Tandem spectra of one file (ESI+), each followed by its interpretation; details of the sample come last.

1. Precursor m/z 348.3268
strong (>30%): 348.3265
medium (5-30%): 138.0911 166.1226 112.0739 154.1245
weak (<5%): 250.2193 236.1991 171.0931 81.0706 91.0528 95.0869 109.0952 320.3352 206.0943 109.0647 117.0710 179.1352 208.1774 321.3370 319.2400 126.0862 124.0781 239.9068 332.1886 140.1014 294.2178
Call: Tentative composition C23H42NO+. Retention time: 13.5 min.

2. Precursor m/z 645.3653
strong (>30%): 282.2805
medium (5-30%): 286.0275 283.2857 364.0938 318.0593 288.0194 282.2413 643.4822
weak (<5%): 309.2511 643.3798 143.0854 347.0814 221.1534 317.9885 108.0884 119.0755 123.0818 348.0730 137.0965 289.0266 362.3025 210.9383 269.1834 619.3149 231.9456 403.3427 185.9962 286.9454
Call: C36H54ClN2O6+; most likely C36H53ClN2O6 as [M+H]+. No structure assigned. Retention time: 13.6 min.
Structure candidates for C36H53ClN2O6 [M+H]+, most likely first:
  CCCCCCCCCCCCCCCC(=O)NCCOCc1nc(C)c(C(=O)OC)c(-c2ccccc2Cl)c1C(=O)OCC (in silico), p=23%
  something else, p=77%
Annotated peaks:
  137.0965: C9H13O+
  143.0854: C11H11+
  221.1534: C14H21O2+
  282.2805: C18H36NO+
  286.0275: C15H9ClNO3+
  289.0266: C15H10ClO4+
  364.0938: C18H19ClNO5+

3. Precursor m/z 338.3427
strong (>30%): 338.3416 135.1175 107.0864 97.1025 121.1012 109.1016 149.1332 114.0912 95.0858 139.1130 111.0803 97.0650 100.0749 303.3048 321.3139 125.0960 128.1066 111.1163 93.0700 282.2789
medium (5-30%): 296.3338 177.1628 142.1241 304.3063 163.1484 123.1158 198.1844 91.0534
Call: C22H44NO+; most likely C22H43NO as [M+H]+. No structure assigned. Class: Fatty Acyls. Retention time: 13.7 min.
Annotated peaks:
  91.0534: C7H7+
  93.0700: C7H9+
  95.0858: C7H11+
  97.0650: C6H9O+
  100.0749: C5H10NO+
  107.0864: C8H11+
  109.1016: C8H13+
  111.0803: C7H11O+
  111.1163: C8H15+
  114.0912: C6H12NO+
  121.1012: C9H13+
  125.0960: C8H13O+
  128.1066: C7H14NO+
  135.1175: C10H15+
  149.1332: C11H17+ (loss of C11H27NO)
  163.1484: C12H19+ (loss of C10H25NO)
  282.2789: C18H36NO+ (loss of C4H8)
  303.3048: C22H39+ (loss of H2O + NH3)
  321.3139: C22H41O+ (loss of NH3)
  338.3416: C22H44NO+ precursor

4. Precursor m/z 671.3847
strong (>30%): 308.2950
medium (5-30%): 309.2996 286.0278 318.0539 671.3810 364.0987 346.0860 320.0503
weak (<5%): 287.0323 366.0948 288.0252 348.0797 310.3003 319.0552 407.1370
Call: Tentative composition C38H56ClN2O6+. Retention time: 13.8 min.
Structure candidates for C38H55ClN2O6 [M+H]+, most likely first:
  CCCCCCCCC=CCCCCCCCC(=O)NCCOCc1nc(C)c(C(=O)OC)c(-c2ccccc2Cl)c1C(=O)OCC (in silico), p=21%
  something else, p=79%
Annotated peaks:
  308.2950: C20H38NO+
  671.3810: C38H56ClN2O6+ precursor

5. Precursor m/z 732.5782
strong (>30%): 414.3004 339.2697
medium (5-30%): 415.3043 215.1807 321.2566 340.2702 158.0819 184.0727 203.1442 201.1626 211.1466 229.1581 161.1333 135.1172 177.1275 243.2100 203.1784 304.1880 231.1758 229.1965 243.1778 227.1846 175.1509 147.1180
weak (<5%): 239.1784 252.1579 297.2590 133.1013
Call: C44H78NO7+; most likely C44H77NO7 as [M+H]+. No structure assigned. Retention time: 13.8 min.
Structure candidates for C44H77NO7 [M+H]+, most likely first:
  CCCCCCC(O)CCCCCCCCCCC(=O)OC1CCC2(C)C(CCC3C2CC(O)C2(C)C(C(C)CCC(=O)NCC(=O)O)CCC32)C1 (in silico), p=16%
  something else, p=84%
Annotated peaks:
  133.1013: C10H13+
  135.1172: C10H15+
  147.1180: C11H15+
  158.0819: C7H12NO3+
  161.1333: C12H17+
  177.1275: C12H17O+
  203.1442: C14H19O+
  215.1807: C16H23+
  229.1581: C16H21O+
  229.1965: C17H25+
  231.1758: C16H23O+
  239.1784: C18H23+
  243.2100: C18H27+
  297.2590: C22H33+
  321.2566: C24H33+
  339.2697: C24H35O+
  414.3004: C26H40NO3+

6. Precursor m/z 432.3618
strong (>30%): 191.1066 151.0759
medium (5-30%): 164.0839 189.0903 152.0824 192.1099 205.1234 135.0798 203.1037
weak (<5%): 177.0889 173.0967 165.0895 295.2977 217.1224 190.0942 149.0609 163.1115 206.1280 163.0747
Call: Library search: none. Candidate ion formulas, none certain: C24H51NO3P+ (score 0.09, explains 68%). Retention time: 13.9 min.

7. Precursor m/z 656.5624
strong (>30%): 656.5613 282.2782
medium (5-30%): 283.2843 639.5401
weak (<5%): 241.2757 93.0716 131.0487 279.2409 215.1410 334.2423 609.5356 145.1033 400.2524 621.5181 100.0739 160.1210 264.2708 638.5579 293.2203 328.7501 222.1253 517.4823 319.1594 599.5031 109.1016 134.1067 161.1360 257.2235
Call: Tentative composition C42H74NO4+. Retention time: 13.9 min.
Annotated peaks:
  109.1016: C8H13+
  131.0487: C9H7O+
  282.2782: C18H36NO+
  599.5031: C39H67O4+ (loss of C3H7N)
  656.5613: C42H74NO4+ precursor

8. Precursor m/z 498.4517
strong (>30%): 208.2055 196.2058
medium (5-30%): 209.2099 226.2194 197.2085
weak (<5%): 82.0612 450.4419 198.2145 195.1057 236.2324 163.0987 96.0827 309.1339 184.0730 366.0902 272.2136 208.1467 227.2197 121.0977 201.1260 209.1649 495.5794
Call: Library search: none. Candidate ion formulas, none certain: C30H60NO4+ (score 0.52, explains 48%). If C30H60NO4+: fragments: 208.2055 C14H26N+, 196.2058 C13H26N+. Retention time: 14.0 min.

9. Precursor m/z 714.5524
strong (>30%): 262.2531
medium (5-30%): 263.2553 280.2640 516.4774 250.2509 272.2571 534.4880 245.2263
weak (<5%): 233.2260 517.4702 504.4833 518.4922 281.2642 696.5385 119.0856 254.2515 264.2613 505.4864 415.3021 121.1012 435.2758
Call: C40H76NO9+; most likely C40H75NO9 as [M+H]+. No structure assigned. Class: Sphingolipids. Retention time: 14.1 min.
Annotated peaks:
  233.2260: C17H29+
  245.2263: C18H29+
  262.2531: C18H32N+
  280.2640: C18H34NO+
  516.4774: C34H62NO2+ (loss of C6H14O7)
  534.4880: C34H64NO3+ (loss of C6H12O6)

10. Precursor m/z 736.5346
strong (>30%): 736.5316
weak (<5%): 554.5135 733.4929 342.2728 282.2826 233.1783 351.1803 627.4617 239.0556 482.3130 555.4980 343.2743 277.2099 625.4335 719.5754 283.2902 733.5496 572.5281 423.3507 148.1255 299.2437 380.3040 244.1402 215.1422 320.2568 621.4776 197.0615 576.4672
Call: Tentative composition C40H75NNaO9+. A better scan would help confirm this. Retention time: 14.1 min.

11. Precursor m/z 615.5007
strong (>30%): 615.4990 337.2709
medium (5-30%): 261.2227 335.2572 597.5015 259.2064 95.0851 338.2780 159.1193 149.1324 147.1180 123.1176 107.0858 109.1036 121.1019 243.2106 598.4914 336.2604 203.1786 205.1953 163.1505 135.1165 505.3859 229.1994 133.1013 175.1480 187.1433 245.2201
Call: The ion is C39H67O5+. Class: Glycerolipids. Retention time: 14.1 min.
Annotated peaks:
  95.0851: C7H11+
  107.0858: C8H11+
  121.1019: C9H13+
  123.1176: C9H15+
  133.1013: C10H13+
  135.1165: C10H15+
  147.1180: C11H15+
  149.1324: C11H17+
  175.1480: C13H19+
  203.1786: C15H23+
  205.1953: C15H25+
  243.2106: C18H27+
  259.2064: C18H27O+
  261.2227: C18H29O+
  335.2572: C21H35O3+
  615.4990: C39H67O5+ precursor

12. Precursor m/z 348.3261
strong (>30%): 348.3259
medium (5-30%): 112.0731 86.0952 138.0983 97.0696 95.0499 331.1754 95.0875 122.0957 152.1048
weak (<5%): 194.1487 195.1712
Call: Tentative composition C23H42NO+. A better scan would help confirm this. Retention time: 14.1 min.

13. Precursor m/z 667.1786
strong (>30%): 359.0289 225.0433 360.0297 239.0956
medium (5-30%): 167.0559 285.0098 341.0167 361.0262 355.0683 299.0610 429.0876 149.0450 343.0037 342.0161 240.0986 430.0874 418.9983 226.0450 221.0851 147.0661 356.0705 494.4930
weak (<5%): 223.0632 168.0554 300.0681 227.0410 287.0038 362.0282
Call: Likely siloxane background ion. Retention time: 14.4 min.

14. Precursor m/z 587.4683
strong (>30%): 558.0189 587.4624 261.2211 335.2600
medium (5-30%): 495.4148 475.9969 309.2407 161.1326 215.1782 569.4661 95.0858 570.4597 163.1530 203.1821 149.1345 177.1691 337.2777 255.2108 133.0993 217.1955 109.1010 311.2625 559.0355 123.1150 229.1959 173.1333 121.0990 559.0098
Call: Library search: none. No formula scored well. Small ions: 173.1333 C13H17+, 161.1326 C12H17+, 109.1010 C8H13+, 95.0858 C7H11+. Retention time: 14.5 min.

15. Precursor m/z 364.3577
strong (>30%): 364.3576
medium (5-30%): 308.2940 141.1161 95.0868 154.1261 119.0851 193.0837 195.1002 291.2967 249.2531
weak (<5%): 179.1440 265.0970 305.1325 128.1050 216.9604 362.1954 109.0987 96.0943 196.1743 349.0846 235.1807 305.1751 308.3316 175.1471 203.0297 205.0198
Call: A weak lead: FA 20:2 amide of isobutylamine, C24H45NO, [M+H]+. Retention time: 14.5 min.

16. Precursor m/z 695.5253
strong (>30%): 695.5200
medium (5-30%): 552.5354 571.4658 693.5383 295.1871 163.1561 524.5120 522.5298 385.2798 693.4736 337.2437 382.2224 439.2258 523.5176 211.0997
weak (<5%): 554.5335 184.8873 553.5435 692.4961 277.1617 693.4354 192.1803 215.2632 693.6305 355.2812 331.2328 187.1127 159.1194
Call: Tentative composition C42H72NaO6+. A better scan would help confirm this. Retention time: 14.6 min.

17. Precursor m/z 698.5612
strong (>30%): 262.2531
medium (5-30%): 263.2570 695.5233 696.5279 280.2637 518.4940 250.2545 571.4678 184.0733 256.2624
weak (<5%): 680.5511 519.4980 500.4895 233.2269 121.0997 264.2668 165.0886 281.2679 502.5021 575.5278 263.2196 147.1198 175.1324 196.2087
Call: A weak lead: HexCer 34:2;O2, C40H75NO8, [M+H]+. Retention time: 14.6 min.
Annotated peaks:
  250.2545: C17H32N+
  256.2624: C16H34NO+
  262.2531: C18H32N+
  280.2637: C18H34NO+
  518.4940: C34H64NO2+ (loss of C6H12O6)

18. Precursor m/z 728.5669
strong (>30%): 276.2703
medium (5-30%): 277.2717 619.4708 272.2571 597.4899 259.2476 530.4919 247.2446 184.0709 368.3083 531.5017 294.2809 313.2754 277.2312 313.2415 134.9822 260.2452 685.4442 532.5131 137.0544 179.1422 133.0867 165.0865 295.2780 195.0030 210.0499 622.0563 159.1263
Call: C41H78NO9+; most likely C41H77NO9 as [M+H]+. No structure assigned. A better scan would help confirm this. Retention time: 14.6 min.
Annotated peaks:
  276.2703: C19H34N+
  294.2809: C19H36NO+
  313.2754: C19H37O3+
  368.3083: C26H40O+•
  530.4919: C35H64NO2+ (loss of C6H14O7)
  597.4899: C39H65O4+ (loss of C2H13NO5)

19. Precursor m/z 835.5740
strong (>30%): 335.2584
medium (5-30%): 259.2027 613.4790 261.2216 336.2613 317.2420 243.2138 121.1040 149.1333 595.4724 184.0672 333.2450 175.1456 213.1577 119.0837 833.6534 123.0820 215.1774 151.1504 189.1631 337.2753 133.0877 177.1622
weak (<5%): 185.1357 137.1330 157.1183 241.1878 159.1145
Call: Tentative composition C44H84O12P+. Retention time: 14.7 min.
Annotated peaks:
  137.1330: C10H17+
  149.1333: C11H17+
  189.1631: C14H21+
  261.2216: C18H29O+
  335.2584: C21H35O3+
  337.2753: C21H37O3+
  595.4724: C32H68O7P+
  613.4790: C32H70O8P+

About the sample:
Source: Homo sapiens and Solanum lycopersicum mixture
Instrument: maXis
Serum percent: 20
Extract: 70/30 methanol/water, SPE Oasis HLB
Material: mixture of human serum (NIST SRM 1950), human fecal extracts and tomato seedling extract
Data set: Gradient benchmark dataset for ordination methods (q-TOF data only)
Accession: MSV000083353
